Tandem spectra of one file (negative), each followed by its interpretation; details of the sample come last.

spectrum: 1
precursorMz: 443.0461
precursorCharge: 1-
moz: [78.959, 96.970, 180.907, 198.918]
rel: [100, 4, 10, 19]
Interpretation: Reads as inorganic or metal-containing ion. Estimated probability 0.80. tR 7.8 min. CE 77.

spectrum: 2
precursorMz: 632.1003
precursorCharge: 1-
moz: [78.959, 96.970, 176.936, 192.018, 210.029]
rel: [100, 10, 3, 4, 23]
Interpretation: Reads as inorganic or metal-containing ion. Estimated probability 0.80. tR 7.8 min. CE 77.

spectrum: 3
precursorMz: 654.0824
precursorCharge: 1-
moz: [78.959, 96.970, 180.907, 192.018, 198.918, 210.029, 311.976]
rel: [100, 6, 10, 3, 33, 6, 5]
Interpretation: Reads as inorganic or metal-containing ion. Estimated probability 0.80. tR 7.9 min. CE 77.

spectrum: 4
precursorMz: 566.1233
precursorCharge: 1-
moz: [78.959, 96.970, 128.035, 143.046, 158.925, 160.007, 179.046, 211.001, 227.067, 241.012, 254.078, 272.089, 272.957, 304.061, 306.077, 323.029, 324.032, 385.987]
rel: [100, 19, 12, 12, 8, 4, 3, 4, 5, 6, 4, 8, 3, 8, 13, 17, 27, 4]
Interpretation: Fragments with one fitting formula: 143.046 C5H7N2O3-, 128.035 C5H6NO3-. Formula: undetermined. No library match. The spectrum may be mixed. tR 7.9 min. CE 77.

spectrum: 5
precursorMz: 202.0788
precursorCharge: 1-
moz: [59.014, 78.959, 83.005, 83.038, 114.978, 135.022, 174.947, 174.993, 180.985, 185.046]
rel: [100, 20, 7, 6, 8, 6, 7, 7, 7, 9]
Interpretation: The ion is C12H13NP-. Possibly formed in the source. Some main peaks are unassigned, so the spectrum may be mixed. tR 7.9 min. CE 77.

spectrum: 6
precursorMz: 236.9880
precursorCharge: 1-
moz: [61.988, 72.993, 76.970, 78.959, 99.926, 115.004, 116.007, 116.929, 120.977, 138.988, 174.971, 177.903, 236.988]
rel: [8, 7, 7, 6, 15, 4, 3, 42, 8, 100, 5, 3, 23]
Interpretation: Reads as inorganic or metal-containing ion. Estimated probability 0.80. tR 7.9 min. CE 77.

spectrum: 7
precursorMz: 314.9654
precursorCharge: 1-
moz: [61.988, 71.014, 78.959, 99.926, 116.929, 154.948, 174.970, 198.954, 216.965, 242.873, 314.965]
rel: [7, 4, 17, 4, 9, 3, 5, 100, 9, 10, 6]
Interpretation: Reads as inorganic or metal-containing ion. Estimated probability 0.80. tR 7.9 min. CE 77.

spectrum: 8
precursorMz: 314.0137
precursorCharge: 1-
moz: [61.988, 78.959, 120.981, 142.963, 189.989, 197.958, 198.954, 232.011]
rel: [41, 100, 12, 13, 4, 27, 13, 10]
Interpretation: Reads as inorganic or metal-containing ion. Estimated probability 0.80. tR 7.9 min. CE 77.

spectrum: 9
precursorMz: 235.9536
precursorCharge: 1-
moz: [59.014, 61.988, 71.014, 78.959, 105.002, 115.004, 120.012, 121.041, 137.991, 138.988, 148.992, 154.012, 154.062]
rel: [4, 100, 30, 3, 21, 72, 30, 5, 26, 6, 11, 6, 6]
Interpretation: Formula: undetermined. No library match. The spectrum may be mixed. tR 7.9 min. CE 77.

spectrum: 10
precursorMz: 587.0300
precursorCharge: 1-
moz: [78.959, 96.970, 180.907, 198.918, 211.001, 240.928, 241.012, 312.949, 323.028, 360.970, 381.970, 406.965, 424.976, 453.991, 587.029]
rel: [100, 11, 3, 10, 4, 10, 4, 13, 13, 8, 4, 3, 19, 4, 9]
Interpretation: [M+Na-2H]- of C15H24N2O17P2; probably Uridine diphosphate glucose, O=c1nc(O)ccn1C1OC(COP(=O)(O)OP(=O)(O)OC2OC(CO)C(O)C(O)C2O)C(O)C1O or a near isomer. This ion alone may not settle the call. Estimated probability 0.83. tR 7.9 min. CE 77.
Peak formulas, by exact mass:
- 78.959 = O3P-
- 96.970 = H2O4P-
- 240.928 = C2H4NaO8P2-
- 312.949 = C5H8NaO10P2-
- 587.029 = C15H22N2NaO17P2- (precursor)

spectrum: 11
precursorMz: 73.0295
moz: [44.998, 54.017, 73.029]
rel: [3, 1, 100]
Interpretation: The ion is C3H5O2-. This scan alone may not settle the call. Estimated probability 0.98. tR 7.9 min. CE 77.
Peak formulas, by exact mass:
- 44.998 = CHO2- (loss of C2H4)
- 73.029 = C3H5O2- (precursor)
Ranked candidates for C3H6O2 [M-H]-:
- propionate, CCC(=O)O, p=0.10
- Hydroxyacetone, CC(=O)CO, p=0.04
- Methyl acetate, COC(C)=O, p=0.03
- none of these, p=0.83

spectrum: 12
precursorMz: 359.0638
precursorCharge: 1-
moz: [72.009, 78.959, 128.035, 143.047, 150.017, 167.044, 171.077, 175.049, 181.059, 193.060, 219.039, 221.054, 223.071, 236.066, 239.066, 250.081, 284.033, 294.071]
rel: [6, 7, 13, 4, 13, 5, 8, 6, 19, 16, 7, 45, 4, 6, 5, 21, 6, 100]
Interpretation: Fragments with one fitting formula: 171.077 C7H11N2O3-, 128.035 C5H6NO3-, 72.009 C2H2NO2-. Formula: undetermined. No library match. tR 7.9 min. CE 77.

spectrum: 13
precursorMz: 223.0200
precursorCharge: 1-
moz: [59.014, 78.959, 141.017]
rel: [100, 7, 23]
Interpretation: Reads as salt cluster ion (C6H9O6Na2-). Estimated probability 0.97. tR 8.0 min. CE 77.

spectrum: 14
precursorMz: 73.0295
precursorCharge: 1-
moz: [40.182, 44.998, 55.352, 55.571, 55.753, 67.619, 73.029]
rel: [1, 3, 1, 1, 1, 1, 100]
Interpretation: The ion is C3H5O2-. This scan alone may not settle the call. tR 8.0 min. CE 77.

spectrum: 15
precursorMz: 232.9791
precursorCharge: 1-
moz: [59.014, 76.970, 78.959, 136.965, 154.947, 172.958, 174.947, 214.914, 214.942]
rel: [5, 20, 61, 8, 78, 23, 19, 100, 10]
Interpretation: Reads as inorganic or metal-containing ion. Estimated probability 0.80. The spectrum may be mixed. tR 8.0 min. CE 77.

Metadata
Source: Mus musculus
Mass spectrometer: Thermo orbitrap exploris 240
Preparation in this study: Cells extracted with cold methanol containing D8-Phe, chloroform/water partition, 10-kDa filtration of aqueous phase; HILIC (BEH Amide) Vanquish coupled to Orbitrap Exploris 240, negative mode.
Material: differentiated brown adipocytes
Treatment: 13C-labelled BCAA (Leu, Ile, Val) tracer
Time: 6 h
Genotype: MBC knockout
Sample: Cell
Study: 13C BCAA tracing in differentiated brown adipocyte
